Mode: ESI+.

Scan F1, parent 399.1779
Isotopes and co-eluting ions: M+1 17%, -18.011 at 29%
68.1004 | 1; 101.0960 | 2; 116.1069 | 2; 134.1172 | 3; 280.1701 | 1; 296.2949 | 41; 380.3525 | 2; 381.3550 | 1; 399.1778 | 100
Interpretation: Ion formula probably C21H28NaO6+. This ion alone may not settle the call. tR 4.5 min. Collision energy 23.

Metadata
Sample origin: Homo sapiens
MS platform: Thermo Orbitrap Exploris 240
Study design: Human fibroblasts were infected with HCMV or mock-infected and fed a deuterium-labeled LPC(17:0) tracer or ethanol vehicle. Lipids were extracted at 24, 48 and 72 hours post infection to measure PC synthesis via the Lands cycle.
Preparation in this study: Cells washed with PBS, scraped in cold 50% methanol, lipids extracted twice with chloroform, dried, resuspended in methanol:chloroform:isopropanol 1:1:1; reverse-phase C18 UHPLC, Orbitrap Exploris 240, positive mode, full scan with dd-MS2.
Treatment: HCMV infection (TB40/E-GFP)
Material: cultured fibroblast cells
Strain: HFF-hTERT fibroblasts
Time: 24 hours post infection
Data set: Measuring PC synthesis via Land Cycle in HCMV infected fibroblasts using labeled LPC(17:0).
